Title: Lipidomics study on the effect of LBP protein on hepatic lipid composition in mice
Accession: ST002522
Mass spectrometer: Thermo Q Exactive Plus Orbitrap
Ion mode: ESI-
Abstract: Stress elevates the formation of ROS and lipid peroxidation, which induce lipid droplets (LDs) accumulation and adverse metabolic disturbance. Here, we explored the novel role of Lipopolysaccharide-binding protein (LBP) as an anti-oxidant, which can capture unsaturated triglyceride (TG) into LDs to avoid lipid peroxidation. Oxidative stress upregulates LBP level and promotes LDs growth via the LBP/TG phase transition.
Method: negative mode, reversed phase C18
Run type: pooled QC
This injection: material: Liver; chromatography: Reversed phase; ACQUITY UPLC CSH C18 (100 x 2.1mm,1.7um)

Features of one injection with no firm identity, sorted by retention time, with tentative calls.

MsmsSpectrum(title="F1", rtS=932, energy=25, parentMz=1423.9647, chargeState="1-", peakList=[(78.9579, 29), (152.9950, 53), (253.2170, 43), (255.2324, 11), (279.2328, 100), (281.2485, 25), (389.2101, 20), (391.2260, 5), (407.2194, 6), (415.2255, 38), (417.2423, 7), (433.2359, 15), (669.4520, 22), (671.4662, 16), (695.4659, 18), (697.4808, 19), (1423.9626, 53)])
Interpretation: Tentative composition C79H141O17P2-.
Peaks: 1423.9626: precursor; 433.2359: C21H38O7P-; 417.2423: C28H33O3-; 415.2255: C21H36O6P-; 407.2194: C19H36O7P-; 391.2260: C19H36O6P-; 389.2101: C19H34O6P-; 281.2485: C18H33O2-; 279.2328: C18H31O2-; 255.2324: C16H31O2-; 253.2170: C16H29O2-; 152.9950: C3H6O5P-

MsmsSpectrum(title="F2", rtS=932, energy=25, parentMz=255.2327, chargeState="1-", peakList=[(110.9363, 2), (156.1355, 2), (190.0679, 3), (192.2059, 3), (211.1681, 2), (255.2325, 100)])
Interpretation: Tentative composition C16H31O2-. A better scan would help confirm this.

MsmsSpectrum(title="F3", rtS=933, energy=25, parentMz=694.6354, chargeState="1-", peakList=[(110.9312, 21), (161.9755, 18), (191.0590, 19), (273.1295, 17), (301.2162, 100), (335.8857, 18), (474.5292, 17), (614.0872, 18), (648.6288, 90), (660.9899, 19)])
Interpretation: Tentative composition C43H84NO5-.
Peaks: 648.6288: C42H82NO3- (loss of CH2O2); 301.2162: C20H29O2-

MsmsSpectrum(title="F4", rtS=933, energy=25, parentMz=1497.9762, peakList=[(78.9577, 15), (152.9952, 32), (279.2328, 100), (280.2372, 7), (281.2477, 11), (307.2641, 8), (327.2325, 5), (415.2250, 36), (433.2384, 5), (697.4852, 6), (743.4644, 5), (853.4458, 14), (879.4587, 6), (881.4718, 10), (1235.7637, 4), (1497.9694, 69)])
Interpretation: Tentatively the lipid CL 76:12 (C85H142O17P2, [M-H]-). The selected precursor is its M+2 isotope peak.

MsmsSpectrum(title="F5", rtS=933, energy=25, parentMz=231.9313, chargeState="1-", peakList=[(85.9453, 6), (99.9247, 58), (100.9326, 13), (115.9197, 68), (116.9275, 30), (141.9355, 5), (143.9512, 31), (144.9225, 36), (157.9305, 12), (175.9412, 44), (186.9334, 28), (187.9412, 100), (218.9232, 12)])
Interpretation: Likely inorganic or metal-containing ion.

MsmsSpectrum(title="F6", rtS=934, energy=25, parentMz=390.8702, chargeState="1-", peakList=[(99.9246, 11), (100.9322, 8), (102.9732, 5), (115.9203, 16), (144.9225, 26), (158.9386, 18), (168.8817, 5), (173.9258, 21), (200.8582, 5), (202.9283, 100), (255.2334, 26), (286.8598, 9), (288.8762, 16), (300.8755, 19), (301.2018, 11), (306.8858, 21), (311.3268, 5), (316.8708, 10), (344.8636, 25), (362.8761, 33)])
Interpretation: Likely inorganic or metal-containing ion.

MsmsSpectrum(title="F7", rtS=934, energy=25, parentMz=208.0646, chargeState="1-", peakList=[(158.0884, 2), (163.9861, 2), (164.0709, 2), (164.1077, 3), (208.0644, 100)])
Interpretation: Tentative composition C7H14NO4S-. A better scan would help confirm this.

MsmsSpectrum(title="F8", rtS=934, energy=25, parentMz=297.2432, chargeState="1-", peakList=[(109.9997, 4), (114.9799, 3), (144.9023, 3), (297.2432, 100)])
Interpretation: Tentative composition C18H33O3-. A better scan would help confirm this.
